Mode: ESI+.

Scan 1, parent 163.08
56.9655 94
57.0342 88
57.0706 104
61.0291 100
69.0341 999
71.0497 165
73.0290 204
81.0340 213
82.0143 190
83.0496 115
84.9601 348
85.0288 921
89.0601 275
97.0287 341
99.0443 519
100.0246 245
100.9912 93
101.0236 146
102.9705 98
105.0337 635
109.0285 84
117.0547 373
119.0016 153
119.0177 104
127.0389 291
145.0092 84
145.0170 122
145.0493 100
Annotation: Small ions: 89.0601 C4H9O2+. Often a marker: 89.0601 (polyethylene glycol unit); isomers are possible. No formula scored well. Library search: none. Retention 8.2 min.

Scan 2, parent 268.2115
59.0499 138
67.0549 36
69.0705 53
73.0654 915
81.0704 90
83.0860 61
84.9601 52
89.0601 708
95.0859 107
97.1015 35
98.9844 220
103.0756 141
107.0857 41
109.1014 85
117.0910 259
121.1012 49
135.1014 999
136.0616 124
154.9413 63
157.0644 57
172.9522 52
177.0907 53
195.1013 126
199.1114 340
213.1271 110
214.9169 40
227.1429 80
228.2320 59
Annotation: Small ions: 135.1014 C6H15O3+, 109.1014 C8H13+, 95.0859 C7H11+. No formula scored well. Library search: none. Retention 8.2 min.

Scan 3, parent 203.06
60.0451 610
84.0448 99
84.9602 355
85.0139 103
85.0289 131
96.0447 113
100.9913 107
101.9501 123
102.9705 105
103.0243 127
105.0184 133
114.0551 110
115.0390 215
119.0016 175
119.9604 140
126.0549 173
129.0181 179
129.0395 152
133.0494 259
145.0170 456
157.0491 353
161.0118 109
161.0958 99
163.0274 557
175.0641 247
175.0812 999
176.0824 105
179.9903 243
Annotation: Small ions: 126.0549 C6H8NO2+, 114.0551 C5H8NO2+, 96.0447 C5H6NO+. No formula scored well. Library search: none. Retention 8.2 min.

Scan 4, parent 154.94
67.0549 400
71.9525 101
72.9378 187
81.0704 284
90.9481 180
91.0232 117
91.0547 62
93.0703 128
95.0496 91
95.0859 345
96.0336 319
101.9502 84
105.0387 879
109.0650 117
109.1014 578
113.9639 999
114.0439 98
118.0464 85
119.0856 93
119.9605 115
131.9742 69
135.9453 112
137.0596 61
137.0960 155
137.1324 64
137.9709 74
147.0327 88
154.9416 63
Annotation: No formula scored well. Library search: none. Retention 8.2 min.

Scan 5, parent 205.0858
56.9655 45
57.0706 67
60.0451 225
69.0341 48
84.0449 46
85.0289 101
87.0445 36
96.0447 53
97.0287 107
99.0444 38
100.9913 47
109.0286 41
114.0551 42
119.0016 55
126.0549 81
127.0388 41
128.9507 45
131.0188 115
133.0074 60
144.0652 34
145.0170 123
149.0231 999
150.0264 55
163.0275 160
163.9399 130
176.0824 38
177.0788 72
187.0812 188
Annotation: Small ions: 97.0287 C5H5O2+, 96.0447 C5H6NO+. No formula scored well. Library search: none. Retention 8.2 min.

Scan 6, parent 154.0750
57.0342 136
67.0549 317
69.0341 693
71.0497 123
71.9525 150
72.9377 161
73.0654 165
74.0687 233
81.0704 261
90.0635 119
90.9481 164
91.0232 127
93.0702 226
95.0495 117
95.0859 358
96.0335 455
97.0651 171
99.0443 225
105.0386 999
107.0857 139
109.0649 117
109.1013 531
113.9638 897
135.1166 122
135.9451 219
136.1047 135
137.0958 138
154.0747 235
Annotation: Small ions: 109.0649 C7H9O+, 99.0443 C5H7O2+, 97.0651 C6H9O+, 95.0495 C6H7O+, 93.0702 C7H9+. No formula scored well. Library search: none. Retention 8.2 min.

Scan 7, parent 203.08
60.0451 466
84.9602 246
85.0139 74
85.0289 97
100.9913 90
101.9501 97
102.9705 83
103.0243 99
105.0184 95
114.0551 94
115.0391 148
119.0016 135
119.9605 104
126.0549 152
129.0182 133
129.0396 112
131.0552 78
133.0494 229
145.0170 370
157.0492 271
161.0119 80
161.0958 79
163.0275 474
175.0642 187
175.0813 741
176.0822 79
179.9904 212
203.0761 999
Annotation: Small ions: 157.0492 C7H9O4+, 133.0494 C5H9O4+, 129.0182 C5H5O4+, 126.0549 C6H8NO2+, 114.0551 C5H8NO2+. No formula scored well. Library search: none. Retention 8.2 min.

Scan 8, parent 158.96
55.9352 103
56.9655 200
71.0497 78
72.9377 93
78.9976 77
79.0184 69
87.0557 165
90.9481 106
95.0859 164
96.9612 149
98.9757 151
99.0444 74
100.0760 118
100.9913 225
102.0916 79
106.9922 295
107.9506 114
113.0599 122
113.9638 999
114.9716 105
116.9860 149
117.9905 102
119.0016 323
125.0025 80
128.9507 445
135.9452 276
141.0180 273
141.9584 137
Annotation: No formula scored well. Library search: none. Retention 8.3 min.

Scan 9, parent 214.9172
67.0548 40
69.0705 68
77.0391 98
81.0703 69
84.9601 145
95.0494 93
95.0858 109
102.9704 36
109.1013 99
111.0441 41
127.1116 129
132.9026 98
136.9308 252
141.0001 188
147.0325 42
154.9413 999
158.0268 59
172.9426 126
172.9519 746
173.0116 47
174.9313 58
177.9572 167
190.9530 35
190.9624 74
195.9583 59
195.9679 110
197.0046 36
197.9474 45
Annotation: No formula scored well. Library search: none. Retention 8.3 min.

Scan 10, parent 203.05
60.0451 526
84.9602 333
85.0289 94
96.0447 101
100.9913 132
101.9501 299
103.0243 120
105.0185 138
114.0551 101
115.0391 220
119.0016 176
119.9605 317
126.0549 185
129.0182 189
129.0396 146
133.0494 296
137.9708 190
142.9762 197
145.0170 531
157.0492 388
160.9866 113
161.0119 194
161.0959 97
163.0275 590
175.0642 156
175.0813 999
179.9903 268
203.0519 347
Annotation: Small ions: 126.0549 C6H8NO2+, 115.0391 C5H7O3+, 114.0551 C5H8NO2+, 96.0447 C5H6NO+. No formula scored well. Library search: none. Retention 8.3 min.

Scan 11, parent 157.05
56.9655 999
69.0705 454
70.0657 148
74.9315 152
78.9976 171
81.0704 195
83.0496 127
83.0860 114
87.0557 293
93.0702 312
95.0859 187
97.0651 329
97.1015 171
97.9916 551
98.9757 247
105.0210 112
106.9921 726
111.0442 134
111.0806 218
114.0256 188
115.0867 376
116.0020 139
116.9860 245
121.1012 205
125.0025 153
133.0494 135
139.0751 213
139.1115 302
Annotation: Small ions: 111.0442 C6H7O2+, 97.0651 C6H9O+. No formula scored well. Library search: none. Retention 8.3 min.

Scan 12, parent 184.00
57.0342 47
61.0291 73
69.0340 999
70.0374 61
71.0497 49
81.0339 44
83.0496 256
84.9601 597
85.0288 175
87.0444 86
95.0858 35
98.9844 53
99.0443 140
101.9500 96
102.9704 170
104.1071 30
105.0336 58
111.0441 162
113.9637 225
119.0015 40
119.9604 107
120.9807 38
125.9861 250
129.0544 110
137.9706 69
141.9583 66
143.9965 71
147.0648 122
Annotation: No formula scored well. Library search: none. Retention 8.4 min.

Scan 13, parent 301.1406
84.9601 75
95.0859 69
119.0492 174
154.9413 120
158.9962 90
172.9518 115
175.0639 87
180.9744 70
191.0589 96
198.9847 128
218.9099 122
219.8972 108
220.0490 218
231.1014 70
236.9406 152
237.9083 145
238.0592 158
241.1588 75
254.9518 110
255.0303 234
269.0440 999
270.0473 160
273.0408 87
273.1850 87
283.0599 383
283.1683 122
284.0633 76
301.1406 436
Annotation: Small ions: 95.0859 C7H11+. No formula scored well. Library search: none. Retention 8.4 min.

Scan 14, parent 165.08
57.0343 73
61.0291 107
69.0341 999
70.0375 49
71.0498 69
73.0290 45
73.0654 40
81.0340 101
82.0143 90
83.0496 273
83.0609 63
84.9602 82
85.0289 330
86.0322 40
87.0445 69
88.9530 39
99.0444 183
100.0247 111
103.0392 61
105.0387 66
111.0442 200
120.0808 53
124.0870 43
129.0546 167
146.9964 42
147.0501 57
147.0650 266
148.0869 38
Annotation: Small ions: 120.0808 C8H10N+, 111.0442 C6H7O2+, 99.0444 C5H7O2+. No formula scored well. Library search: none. Retention 8.4 min.

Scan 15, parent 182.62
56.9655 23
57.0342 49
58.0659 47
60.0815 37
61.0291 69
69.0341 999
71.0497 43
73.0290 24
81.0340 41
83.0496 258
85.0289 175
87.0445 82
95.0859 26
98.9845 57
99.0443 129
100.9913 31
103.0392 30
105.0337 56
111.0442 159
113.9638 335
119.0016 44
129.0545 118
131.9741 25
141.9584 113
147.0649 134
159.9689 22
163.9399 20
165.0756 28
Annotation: No formula scored well. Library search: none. Retention 8.4 min.

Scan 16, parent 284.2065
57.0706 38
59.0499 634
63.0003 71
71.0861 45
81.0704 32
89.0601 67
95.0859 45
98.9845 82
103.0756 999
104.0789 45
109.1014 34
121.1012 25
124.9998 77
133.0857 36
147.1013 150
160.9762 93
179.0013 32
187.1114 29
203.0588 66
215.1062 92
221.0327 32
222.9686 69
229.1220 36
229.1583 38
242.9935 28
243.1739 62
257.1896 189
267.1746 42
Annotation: No formula scored well. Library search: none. Retention 8.5 min.

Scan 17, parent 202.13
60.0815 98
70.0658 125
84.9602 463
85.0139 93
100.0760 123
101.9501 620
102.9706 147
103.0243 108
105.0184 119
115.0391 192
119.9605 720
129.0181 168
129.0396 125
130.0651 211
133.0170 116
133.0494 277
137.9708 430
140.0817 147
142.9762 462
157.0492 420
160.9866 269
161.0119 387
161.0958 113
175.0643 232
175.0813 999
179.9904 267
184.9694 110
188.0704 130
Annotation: Small ions: 140.0817 C6H10N3O+. No formula scored well. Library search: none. Retention 8.5 min.

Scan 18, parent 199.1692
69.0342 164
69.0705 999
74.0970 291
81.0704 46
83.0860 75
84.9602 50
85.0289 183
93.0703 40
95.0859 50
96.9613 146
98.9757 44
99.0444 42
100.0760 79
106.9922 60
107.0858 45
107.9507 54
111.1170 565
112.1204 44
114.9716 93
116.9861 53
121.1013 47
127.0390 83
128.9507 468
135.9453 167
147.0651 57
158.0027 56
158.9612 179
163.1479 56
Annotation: Small ions: 111.1170 C8H15+, 95.0859 C7H11+. No formula scored well. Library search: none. Retention 8.5 min.

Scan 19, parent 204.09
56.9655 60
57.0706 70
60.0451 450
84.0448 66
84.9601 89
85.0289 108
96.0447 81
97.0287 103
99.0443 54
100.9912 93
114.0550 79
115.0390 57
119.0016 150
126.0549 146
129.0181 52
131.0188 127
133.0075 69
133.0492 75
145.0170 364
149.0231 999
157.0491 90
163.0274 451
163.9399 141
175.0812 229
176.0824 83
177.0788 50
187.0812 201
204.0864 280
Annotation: Small ions: 96.0447 C5H6NO+. No formula scored well. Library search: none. Retention 8.5 min.

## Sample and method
Sample origin: Aspergillus wentii
MS platform: Q Exactive
Dataset: FAC-MS A terreus
